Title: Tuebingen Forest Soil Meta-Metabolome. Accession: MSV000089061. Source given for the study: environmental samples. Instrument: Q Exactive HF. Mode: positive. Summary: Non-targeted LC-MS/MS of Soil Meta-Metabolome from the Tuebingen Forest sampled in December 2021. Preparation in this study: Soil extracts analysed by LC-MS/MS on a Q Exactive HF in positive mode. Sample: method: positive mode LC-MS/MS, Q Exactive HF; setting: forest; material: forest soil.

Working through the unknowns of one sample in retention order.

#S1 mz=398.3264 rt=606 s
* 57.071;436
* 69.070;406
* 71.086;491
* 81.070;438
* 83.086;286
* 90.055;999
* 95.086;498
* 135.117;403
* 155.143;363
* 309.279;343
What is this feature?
Ion formula probably C23H44NO4+. Confidence 0.85.
Peak formulas, by exact mass: 309.279: C20H37O2+ (C3H7NO2 lost) | 155.143: C10H19O+ | 135.117: C10H15+ | 95.086: C7H11+ | 90.055: C3H8NO2+ | 83.086: C6H11+ | 81.070: C6H9+ | 71.086: C5H11+ | 69.070: C5H9+ | 57.071: C4H9+

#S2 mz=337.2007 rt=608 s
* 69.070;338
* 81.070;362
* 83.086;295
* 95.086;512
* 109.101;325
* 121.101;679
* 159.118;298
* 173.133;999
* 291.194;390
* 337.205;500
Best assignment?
Neutral losses: CH2O2 to 291.194. Fragments with one fitting formula: 173.133 C13H17+, 109.101 C8H13+, 95.086 C7H11+, 81.070 C6H9+.

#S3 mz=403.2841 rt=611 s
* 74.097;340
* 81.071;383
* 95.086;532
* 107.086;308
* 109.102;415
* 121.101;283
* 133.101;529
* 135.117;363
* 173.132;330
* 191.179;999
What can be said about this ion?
C25H39O4+; most likely C25H38O4 as [M+H]+. No structure assigned. Confidence 0.84.
Peak formulas, by exact mass: 191.179: C14H23+ | 173.132: C13H17+ | 135.117: C10H15+ | 109.102: C8H13+ | 107.086: C8H11+ | 95.086: C7H11+ | 81.071: C6H9+
Structure candidates for C25H38O4 [M+H]+, most likely first: Scalarin, CC1(C)CCCC2(C)C1CCC1(C)C2CC(O)C2(C)C3C(=CCC12)C(=O)OC3O: 8% | Hyrtios sesterterpene 1, CC1(C)CCCC2(C)C1CCC1(C)C2CC(O)C2(C)C3OC(=O)C=C3C(O)CC12: 4% | something else: 88%

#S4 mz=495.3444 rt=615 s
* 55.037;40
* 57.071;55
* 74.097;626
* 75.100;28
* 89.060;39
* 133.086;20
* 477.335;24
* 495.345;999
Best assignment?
Ion formula probably C30H48NaO4+. This spectrum alone may not be enough to confirm it.

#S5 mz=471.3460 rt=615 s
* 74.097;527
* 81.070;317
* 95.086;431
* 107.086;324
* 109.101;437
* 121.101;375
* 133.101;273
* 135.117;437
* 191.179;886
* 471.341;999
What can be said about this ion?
Fragments with one fitting formula: 135.117 C10H15+, 109.101 C8H13+, 107.086 C8H11+, 95.086 C7H11+, 81.070 C6H9+, 74.097 C4H12N+.

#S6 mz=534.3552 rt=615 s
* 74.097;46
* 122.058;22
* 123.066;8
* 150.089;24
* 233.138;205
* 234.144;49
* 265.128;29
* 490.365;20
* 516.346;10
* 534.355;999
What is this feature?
Ion formula probably C32H49NNaO4+. This ion alone may not settle the call. Confidence 0.83.
Peak formulas, by exact mass: 534.355: precursor | 516.346: C32H47NNaO3+ (H2O lost) | 490.365: C31H49NNaO2+ (CO2 lost) | 150.089: C7H13NNaO+ | 123.066: C4H11O4+ | 122.058: C5H9NNaO+ | 74.097: C4H12N+

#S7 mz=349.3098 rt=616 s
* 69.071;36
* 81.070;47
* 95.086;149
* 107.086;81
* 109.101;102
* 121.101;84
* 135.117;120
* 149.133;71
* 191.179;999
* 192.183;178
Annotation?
Ion formula probably C23H41O2+. Confidence 0.87.
Peak formulas, by exact mass: 191.179: C14H23+ | 149.133: C11H17+ | 135.117: C10H15+ | 109.101: C8H13+ | 107.086: C8H11+ | 95.086: C7H11+ | 81.070: C6H9+

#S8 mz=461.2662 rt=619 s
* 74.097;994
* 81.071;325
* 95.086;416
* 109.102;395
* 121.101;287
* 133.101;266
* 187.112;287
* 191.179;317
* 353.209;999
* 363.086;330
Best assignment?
Fragments with one fitting formula: 109.102 C8H13+, 95.086 C7H11+.

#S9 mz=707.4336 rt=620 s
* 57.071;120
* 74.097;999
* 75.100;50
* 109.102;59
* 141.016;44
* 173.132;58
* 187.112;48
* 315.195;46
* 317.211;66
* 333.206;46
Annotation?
Fragments with one fitting formula: 173.132 C13H17+, 109.102 C8H13+.

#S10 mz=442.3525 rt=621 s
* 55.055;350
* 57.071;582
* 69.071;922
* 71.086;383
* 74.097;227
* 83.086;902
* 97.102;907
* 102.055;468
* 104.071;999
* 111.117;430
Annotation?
C25H48NO5+; most likely C25H47NO5 as [M+H]+. No structure assigned. Confidence 0.85.
Peak formulas, by exact mass: 111.117: C8H15+ | 104.071: C4H10NO2+ | 102.055: C4H8NO2+ | 97.102: C7H13+ | 83.086: C6H11+ | 74.097: C4H12N+ | 71.086: C5H11+ | 69.071: C5H9+ | 57.071: C4H9+ | 55.055: C4H7+

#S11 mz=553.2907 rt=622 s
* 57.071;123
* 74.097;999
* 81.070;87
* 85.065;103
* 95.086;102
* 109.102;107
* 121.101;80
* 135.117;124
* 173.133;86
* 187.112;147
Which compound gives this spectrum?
Fragments with one fitting formula: 173.133 C13H17+, 135.117 C10H15+, 109.102 C8H13+, 95.086 C7H11+, 85.065 C5H9O+, 81.070 C6H9+.

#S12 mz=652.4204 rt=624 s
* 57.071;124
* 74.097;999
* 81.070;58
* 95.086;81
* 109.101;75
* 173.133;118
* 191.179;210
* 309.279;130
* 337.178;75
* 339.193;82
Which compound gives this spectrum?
Fragments with one fitting formula: 173.133 C13H17+, 109.101 C8H13+, 95.086 C7H11+.

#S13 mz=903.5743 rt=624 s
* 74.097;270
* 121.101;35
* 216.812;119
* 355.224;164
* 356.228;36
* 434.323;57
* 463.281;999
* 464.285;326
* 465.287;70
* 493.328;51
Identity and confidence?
C56H80NaO8+; most likely C28H40O4 as [2M+Na]+. No structure assigned. This ion alone may not settle the call. Confidence 0.79.
Peak formulas, by exact mass: 493.328: C30H46NaO4+ | 463.281: C28H40NaO4+ | 355.224: C21H32NaO3+

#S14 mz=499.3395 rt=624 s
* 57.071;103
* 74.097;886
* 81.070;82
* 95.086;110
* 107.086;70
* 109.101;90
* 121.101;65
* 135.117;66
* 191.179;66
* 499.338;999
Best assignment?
Fragments with one fitting formula: 135.117 C10H15+, 109.101 C8H13+, 107.086 C8H11+, 95.086 C7H11+, 81.070 C6H9+.

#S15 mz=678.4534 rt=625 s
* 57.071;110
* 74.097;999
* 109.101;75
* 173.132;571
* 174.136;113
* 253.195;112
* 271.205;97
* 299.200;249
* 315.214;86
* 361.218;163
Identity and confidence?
Fragments with one fitting formula: 173.132 C13H17+, 109.101 C8H13+.

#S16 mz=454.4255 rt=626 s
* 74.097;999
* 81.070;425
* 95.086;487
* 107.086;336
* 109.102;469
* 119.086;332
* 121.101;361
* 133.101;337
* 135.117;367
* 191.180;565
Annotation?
Ion formula probably C28H56NO3+. This ion alone may not settle the call. Confidence 0.67.
Peak formulas, by exact mass: 191.180: C14H23+ | 135.117: C10H15+ | 119.086: C9H11+ | 109.102: C8H13+ | 107.086: C8H11+ | 95.086: C7H11+ | 81.070: C6H9+ | 74.097: C4H12N+

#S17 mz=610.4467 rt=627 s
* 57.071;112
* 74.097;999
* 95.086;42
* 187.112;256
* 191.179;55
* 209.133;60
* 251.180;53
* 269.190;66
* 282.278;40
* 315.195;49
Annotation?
Ion formula probably C38H60NO5+. This scan alone may not settle the call. Confidence 0.76.
Peak formulas, by exact mass: 315.195: C20H27O3+ | 269.190: C19H25O+ | 251.180: C19H23+ | 209.133: C16H17+ | 191.179: C14H23+ | 187.112: C13H15O+ | 95.086: C7H11+ | 74.097: C4H12N+ | 57.071: C4H9+

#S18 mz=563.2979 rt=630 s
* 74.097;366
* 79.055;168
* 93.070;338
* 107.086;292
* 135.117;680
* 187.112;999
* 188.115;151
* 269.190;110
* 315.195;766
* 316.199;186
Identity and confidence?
Fragments with one fitting formula: 135.117 C10H15+, 107.086 C8H11+, 93.070 C7H9+, 79.055 C6H7+, 74.097 C4H12N+.

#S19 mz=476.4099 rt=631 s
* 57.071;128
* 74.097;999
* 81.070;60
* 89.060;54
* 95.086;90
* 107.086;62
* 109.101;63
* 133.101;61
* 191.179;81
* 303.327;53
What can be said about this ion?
Ion formula probably C30H54NO3+. Confidence 0.80.
Peak formulas, by exact mass: 191.179: C14H23+ | 109.101: C8H13+ | 107.086: C8H11+ | 95.086: C7H11+ | 81.070: C6H9+ | 57.071: C4H9+

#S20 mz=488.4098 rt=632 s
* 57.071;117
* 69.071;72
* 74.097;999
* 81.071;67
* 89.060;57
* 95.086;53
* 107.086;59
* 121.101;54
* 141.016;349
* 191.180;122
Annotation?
Ion formula probably C31H54NO3+. Confidence 0.59.
Peak formulas, by exact mass: 191.180: C14H23+ | 107.086: C8H11+ | 95.086: C7H11+ | 81.071: C6H9+ | 74.097: C4H12N+ | 69.071: C5H9+ | 57.071: C4H9+

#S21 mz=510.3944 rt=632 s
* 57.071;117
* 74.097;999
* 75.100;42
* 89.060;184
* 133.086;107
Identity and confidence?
Ion formula probably C33H52NO3+. Confidence 0.79.
Peak formulas, by exact mass: 57.071: C4H9+

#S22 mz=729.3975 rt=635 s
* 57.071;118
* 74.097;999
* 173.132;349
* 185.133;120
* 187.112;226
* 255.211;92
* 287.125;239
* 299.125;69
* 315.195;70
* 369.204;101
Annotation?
Fragments with one fitting formula: 173.132 C13H17+.

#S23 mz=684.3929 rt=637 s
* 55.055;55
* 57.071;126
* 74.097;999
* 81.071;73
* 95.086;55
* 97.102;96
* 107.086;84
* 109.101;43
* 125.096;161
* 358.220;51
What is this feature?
Fragments with one fitting formula: 125.096 C8H13O+, 107.086 C8H11+, 97.102 C7H13+, 95.086 C7H11+.

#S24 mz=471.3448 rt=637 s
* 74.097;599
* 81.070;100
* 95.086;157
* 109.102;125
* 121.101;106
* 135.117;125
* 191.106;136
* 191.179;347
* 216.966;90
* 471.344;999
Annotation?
Fragments with one fitting formula: 135.117 C10H15+, 109.102 C8H13+, 95.086 C7H11+, 81.070 C6H9+.

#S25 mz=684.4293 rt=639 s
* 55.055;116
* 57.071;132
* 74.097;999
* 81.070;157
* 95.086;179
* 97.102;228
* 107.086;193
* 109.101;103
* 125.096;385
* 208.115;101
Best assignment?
Fragments with one fitting formula: 125.096 C8H13O+, 109.101 C8H13+, 107.086 C8H11+, 97.102 C7H13+, 95.086 C7H11+, 81.070 C6H9+.

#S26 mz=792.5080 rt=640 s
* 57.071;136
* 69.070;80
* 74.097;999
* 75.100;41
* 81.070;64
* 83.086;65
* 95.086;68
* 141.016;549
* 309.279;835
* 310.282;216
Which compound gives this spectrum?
Fragments with one fitting formula: 95.086 C7H11+, 81.070 C6H9+.

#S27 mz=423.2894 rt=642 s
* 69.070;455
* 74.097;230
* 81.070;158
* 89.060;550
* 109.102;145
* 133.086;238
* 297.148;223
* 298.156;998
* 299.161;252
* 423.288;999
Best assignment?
Ion formula probably C28H39O3+. Confidence 0.81.
Peak formulas, by exact mass: 423.288: precursor | 298.156: C19H22O3+• | 297.148: C19H21O3+ | 109.102: C8H13+ | 81.070: C6H9+ | 69.070: C5H9+

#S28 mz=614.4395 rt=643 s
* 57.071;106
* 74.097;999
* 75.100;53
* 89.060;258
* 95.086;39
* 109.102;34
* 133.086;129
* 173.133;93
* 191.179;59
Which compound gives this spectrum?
Fragments with one fitting formula: 173.133 C13H17+, 89.060 C4H9O2+.

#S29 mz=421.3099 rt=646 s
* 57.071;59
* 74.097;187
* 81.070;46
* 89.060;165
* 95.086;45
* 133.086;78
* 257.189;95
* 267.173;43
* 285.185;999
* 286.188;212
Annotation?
Fragments with one fitting formula: 89.060 C4H9O2+, 74.097 C4H12N+.

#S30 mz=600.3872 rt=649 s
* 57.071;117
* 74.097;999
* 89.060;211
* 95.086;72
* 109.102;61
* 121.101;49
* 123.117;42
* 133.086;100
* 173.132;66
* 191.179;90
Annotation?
Fragments with one fitting formula: 173.132 C13H17+, 109.102 C8H13+, 95.086 C7H11+, 89.060 C4H9O2+.

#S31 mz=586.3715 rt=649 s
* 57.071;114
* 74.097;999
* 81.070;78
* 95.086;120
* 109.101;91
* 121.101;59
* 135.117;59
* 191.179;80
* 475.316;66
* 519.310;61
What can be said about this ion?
Fragments with one fitting formula: 135.117 C10H15+, 109.101 C8H13+, 95.086 C7H11+, 81.070 C6H9+.

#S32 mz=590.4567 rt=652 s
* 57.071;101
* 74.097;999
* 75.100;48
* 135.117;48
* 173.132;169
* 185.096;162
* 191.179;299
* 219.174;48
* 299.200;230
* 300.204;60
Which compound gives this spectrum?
Candidate ion formulas, none certain: C39H60NO3+ (score 0.77, explains 81%). If C39H60NO3+: peaks explained: 299.200 C20H27O2+, 219.174 C15H23O+, 191.179 C14H23+, 185.096 C13H13O+, 173.132 C13H17+, 135.117 C10H15+, 74.097 C4H12N+, 57.071 C4H9+.

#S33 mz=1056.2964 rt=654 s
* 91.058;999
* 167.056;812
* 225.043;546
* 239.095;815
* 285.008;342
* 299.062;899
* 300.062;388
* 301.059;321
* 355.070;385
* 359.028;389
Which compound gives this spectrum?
Likely siloxane background ion. Confidence 0.95.

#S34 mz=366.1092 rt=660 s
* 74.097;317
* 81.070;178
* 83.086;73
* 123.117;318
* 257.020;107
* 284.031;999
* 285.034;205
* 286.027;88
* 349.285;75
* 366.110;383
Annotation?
Fragments with one fitting formula: 123.117 C9H15+, 83.086 C6H11+.
